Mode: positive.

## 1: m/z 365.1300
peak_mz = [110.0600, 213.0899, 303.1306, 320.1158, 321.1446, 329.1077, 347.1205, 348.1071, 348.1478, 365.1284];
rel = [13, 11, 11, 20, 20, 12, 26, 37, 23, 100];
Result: Best ion formula, uncertain: C18H19F2N2O4+. Confidence 0.58. Elutes at 2.1 min.
Annotated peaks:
  m/z 365.1284 C18H19F2N2O4+ precursor
  m/z 347.1205 C18H17F2N2O3+ loss of H2O
  m/z 329.1077 C18H15F2N2O2+ loss of 2 H2O
  m/z 320.1158 C16H17FN2O4+•
  m/z 303.1306 C17H17F2N2O+ loss of CH2O3
  m/z 213.0899 C14H13O2+ loss of C4H6F2N2O2
  m/z 110.0600 C6H8NO+

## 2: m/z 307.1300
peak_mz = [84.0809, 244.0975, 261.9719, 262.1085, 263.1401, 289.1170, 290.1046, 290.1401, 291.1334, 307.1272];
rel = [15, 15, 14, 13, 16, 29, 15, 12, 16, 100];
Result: Likely calcium adduct ion: CaC12H24N2O3Na+. Confidence 0.60. Elutes at 2.5 min.

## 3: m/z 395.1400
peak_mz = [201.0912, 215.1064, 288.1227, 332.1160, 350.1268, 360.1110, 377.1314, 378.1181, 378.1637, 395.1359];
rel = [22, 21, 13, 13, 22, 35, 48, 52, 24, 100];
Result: Likely calcium adduct ion: CaC13H29N3O6S+. A better scan would help confirm this. Confidence 0.69. Elutes at 2.6 min.

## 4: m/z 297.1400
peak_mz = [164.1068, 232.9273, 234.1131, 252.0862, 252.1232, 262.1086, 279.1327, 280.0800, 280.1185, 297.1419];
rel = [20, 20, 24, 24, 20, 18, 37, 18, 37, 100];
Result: No formula scored well. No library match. Elutes at 2.3 min.

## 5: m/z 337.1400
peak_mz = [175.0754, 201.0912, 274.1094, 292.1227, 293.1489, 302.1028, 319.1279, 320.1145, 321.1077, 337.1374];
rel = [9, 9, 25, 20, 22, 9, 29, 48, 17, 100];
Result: Best ion formula, uncertain: C16H21N2O6+. Confidence 0.76. Elutes at 2.2 min.
Annotated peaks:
  m/z 337.1374 C16H21N2O6+ precursor
  m/z 321.1077 C15H17N2O6+ loss of CH4
  m/z 320.1145 C16H18NO6+ loss of NH3
  m/z 319.1279 C16H19N2O5+ loss of H2O
  m/z 302.1028 C16H16NO5+ loss of H2O + NH3
  m/z 293.1489 C15H21N2O4+ loss of CO2
  m/z 274.1094 C15H16NO4+ loss of CH5NO2
  m/z 201.0912 C13H13O2+ loss of C3H8N2O4
  m/z 175.0754 C11H11O2+ loss of C5H10N2O4

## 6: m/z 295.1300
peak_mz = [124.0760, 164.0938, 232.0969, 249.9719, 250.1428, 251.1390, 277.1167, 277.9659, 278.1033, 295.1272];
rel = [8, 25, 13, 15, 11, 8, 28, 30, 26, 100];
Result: Likely calcium adduct ion: CaC11H24N2O3Na+. Confidence 0.54. Elutes at 2.2 min.

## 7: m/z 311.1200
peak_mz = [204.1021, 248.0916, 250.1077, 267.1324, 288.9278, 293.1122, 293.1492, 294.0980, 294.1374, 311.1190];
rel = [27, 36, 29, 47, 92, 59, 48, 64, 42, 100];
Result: No formula scored well. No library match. Elutes at 2.3 min.

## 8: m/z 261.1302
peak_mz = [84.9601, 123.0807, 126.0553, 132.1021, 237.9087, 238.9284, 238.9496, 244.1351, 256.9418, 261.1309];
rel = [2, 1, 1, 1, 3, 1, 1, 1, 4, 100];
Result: No formula scored well. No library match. Elutes at 2.3 min.

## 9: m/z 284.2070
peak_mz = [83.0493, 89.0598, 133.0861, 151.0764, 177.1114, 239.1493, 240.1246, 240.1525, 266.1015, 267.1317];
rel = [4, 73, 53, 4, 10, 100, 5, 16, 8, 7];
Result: Tentatively 3,6,9,12,15-Pentaoxaheptadecan-1-ol, CCOCCOCCOCCOCCOCCO (C12H26O6, [M+NH4]+). Likely class: Organooxygen compounds. Confidence 0.52. Elutes at 2.4 min.
Annotated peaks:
  m/z 239.1493 C10H23O6+ loss of C2H7N
  m/z 133.0861 C6H13O3+ loss of C6H17NO3
  m/z 89.0598 C4H9O2+ loss of C8H21NO4
Chance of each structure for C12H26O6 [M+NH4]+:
  52% 3,6,9,12,15-Pentaoxaheptadecan-1-ol, CCOCCOCCOCCOCCOCCO
  48% none of these

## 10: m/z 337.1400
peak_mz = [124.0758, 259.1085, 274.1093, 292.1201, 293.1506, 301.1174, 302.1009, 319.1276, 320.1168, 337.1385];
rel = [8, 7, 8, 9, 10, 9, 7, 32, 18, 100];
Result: Best ion formula, uncertain: C16H21N2O6+. A better scan would help confirm this. Confidence 0.88. Elutes at 2.4 min.
Annotated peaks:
  m/z 337.1385 C16H21N2O6+ precursor
  m/z 319.1276 C16H19N2O5+ loss of H2O
  m/z 302.1009 C16H16NO5+ loss of H2O + NH3
  m/z 301.1174 C16H17N2O4+ loss of 2 H2O
  m/z 293.1506 C15H21N2O4+ loss of CO2
  m/z 292.1201 C15H18NO5+ loss of CH3NO
  m/z 274.1093 C15H16NO4+ loss of CH5NO2
  m/z 259.1085 C14H15N2O3+ loss of C2H6O3
  m/z 124.0758 C7H10NO+

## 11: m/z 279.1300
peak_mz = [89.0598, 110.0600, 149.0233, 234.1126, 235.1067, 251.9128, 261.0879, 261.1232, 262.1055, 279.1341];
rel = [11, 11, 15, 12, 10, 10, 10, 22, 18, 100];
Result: By mass alone: 89.0598 C4H9O2+. Commonly read as 89.0598 (polyethylene glycol unit), though other structures fit. No formula scored well. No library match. Elutes at 2.3 min.

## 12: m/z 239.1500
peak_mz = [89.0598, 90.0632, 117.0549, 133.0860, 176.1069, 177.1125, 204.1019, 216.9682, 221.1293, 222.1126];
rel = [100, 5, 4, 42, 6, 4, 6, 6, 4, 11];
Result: [M+H]+ of C10H22O6, probably pentaethylene glycol, OCCOCCOCCOCCOCCO. Likely class: Organooxygen compounds. A better scan would help confirm this. Confidence 0.76. Elutes at 2.4 min.
Annotated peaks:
  m/z 177.1125 C8H17O4+ (piece *CCOCCOCCOCCO)
  m/z 133.0860 C6H13O3+ (piece *CCOCCOCCO)
  m/z 117.0549 C5H9O3+ loss of C5H14O3
  m/z 89.0598 C4H9O2+ (piece *CCOCCO)
Chance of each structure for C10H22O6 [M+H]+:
  76% pentaethylene glycol, OCCOCCOCCOCCOCCO
  24% none of these

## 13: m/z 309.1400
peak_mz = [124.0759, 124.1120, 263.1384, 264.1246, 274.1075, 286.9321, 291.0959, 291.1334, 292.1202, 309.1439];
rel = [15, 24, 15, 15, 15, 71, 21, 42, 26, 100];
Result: Likely calcium adduct ion: CaC12H29O4S+. Confidence 0.63. Elutes at 2.4 min.

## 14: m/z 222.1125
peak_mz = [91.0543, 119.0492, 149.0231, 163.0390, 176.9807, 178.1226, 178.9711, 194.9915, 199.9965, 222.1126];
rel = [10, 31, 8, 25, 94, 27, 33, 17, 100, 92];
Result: The ion is C12H16NO3+. A better scan would help confirm this. Some main peaks are unassigned, so the spectrum may be mixed. Elutes at 2.2 min.

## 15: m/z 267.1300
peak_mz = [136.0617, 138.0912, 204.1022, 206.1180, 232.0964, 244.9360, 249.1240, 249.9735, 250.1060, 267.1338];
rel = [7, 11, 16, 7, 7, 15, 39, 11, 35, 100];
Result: Likely calcium adduct ion: CaC10H27O3S+. Confidence 0.57. Elutes at 2.3 min.

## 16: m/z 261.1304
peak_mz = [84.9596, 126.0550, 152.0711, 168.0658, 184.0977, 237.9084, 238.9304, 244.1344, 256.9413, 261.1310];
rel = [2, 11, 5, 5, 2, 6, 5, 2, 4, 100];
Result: No formula scored well. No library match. Elutes at 2.1 min.

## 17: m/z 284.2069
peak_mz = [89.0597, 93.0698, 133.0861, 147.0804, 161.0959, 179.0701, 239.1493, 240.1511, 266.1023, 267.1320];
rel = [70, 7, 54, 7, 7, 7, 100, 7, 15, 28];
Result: Ion C12H30NO6+, likely [M+NH4]+ of C12H26O6; structure open. A better scan would help confirm this. Confidence 0.85. Elutes at 2.3 min.
Annotated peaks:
  m/z 239.1493 C10H23O6+ loss of C2H7N
  m/z 147.0804 C10H11O+ loss of C2H19NO5
  m/z 133.0861 C6H13O3+ loss of C6H17NO3
  m/z 93.0698 C7H9+ loss of C5H21NO6
  m/z 89.0597 C4H9O2+ loss of C8H21NO4

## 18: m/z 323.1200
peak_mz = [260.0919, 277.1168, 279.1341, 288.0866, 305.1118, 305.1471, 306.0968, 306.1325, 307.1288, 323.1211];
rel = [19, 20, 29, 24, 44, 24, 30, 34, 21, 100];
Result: No formula scored well. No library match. Elutes at 2.1 min.

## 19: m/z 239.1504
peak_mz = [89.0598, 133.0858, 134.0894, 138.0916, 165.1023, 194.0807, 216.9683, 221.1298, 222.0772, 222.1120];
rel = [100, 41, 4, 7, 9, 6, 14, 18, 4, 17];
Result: [M+H]+ of C10H22O6, probably pentaethylene glycol, OCCOCCOCCOCCOCCO. Likely class: Organooxygen compounds. Confidence 0.74. Elutes at 2.3 min.
Annotated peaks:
  m/z 133.0858 C6H13O3+ (piece *CCOCCOCCO)
  m/z 89.0598 C4H9O2+ (piece *CCOCCO)
Chance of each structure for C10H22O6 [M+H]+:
  74% pentaethylene glycol, OCCOCCOCCOCCOCCO
  26% none of these

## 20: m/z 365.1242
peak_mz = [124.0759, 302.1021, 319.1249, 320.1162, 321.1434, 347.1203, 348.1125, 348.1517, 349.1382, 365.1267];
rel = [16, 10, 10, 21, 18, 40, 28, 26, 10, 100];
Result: No formula scored well. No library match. Elutes at 2.5 min.

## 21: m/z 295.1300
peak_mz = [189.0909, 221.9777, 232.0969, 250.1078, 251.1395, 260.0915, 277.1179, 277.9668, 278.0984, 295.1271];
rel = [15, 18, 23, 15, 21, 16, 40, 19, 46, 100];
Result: Likely calcium adduct ion: CaC11H24N2O3Na+. Confidence 0.60. Elutes at 2.5 min.

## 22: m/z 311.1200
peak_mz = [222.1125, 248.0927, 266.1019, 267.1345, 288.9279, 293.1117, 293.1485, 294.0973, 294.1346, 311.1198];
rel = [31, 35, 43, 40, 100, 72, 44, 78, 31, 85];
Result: No formula scored well. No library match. Elutes at 2.2 min.

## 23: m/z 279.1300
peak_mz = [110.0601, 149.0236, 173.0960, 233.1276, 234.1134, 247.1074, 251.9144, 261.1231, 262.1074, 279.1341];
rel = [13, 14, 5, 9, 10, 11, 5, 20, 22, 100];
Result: No formula scored well. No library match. Elutes at 2.5 min.

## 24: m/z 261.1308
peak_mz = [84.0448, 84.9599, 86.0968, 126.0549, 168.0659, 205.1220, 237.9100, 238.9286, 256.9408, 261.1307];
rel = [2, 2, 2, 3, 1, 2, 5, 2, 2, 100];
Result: By mass alone: 86.0968 C5H12N+, 84.0448 C4H6NO+. Commonly read as 86.0968 (leucine or isoleucine immonium), 84.0448 (glutamate or glutamine fragment), though other structures fit. No formula scored well. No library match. Elutes at 2.2 min.

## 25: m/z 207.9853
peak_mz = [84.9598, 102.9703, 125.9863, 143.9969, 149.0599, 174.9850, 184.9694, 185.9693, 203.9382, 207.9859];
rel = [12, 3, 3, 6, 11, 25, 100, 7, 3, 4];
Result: Reads as inorganic or metal-containing ion. Confidence 0.80. Elutes at 2.4 min.

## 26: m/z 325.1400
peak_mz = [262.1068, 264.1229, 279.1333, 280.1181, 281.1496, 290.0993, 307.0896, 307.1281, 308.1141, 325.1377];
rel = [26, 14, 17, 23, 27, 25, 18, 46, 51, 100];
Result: Ion C15H21N2O6+, likely [M+H]+ of C15H20N2O6; structure open. Confidence 0.80. Elutes at 2.2 min.
Annotated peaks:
  m/z 325.1377 C15H21N2O6+ precursor
  m/z 308.1141 C15H18NO6+ loss of NH3
  m/z 307.1281 C15H19N2O5+ loss of H2O
  m/z 281.1496 C14H21N2O4+ loss of CO2
  m/z 280.1181 C14H18NO5+ loss of CH3NO
  m/z 279.1333 C14H19N2O4+ loss of CH2O2
  m/z 264.1229 C14H18NO4+ loss of CH3NO2
  m/z 262.1068 C14H16NO4+ loss of CH5NO2

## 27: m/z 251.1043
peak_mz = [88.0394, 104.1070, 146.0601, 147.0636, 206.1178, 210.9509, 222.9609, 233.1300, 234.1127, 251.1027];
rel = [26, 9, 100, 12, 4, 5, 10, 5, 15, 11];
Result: Best ion formula, uncertain: C12H15N2O4+. Confidence 0.79. Elutes at 2.4 min.
Annotated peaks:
  m/z 251.1027 C12H15N2O4+ precursor
  m/z 146.0601 C9H8NO+ loss of C3H7NO3
  m/z 88.0394 C3H6NO2+ loss of C9H9NO2

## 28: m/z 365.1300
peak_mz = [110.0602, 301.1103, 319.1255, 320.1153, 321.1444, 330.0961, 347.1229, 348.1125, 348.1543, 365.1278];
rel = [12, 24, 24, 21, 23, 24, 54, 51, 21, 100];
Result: Mass differences fit CH2O2 to 319.1255. No formula scored well. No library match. Elutes at 2.3 min.

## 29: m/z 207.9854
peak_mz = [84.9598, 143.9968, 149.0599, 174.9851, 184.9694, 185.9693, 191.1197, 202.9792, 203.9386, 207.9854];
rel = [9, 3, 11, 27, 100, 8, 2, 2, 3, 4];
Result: Reads as inorganic or metal-containing ion. Confidence 0.80. Elutes at 2.2 min.

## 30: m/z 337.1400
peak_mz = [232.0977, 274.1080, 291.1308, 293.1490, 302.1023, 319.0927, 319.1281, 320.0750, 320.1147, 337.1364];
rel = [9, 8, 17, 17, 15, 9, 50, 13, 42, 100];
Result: Mass differences fit NH3 to 320.1147, H2O + NH3 to 302.1023, CO2 to 293.1490. Formula candidates: C16H21N2O6+ 0.89. The first would be C16H20N2O6 as [M+H]+. Under C16H21N2O6+: fragments: 320.1147 C16H18NO6+, 319.1281 C16H19N2O5+, 302.1023 C16H16NO5+, 293.1490 C15H21N2O4+, 274.1080 C15H16NO4+, 232.0977 C13H14NO3+. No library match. Elutes at 2.3 min.

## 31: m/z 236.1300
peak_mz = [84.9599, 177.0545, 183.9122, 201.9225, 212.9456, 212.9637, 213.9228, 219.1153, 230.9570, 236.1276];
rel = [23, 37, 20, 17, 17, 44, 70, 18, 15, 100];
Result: No formula scored well. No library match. Elutes at 2.4 min.

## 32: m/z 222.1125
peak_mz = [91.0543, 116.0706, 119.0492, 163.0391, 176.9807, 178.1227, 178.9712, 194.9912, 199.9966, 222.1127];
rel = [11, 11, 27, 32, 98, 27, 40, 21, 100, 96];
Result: The ion is C12H16NO3+. A better scan would help confirm this. Elutes at 2.1 min.

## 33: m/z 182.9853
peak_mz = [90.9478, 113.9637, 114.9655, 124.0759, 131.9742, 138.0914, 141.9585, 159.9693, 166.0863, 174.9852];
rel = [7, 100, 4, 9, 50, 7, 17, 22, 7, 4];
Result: Reads as inorganic or metal-containing ion. Confidence 0.80. Elutes at 2.2 min.

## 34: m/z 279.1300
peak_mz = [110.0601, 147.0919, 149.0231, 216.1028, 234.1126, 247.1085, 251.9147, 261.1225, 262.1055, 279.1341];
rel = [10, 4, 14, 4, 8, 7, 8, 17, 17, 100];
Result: No formula scored well. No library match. Elutes at 2.4 min.

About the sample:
Source given for the study: environmental samples
MS platform: Q Exactive
Preparation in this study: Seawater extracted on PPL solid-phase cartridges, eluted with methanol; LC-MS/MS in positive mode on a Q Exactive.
Sample: material: seawater dissolved organic matter; extract: PPL solid-phase extraction; method: positive mode
Data set: Marine DOM Hawaii K-Bay Survey
Accession: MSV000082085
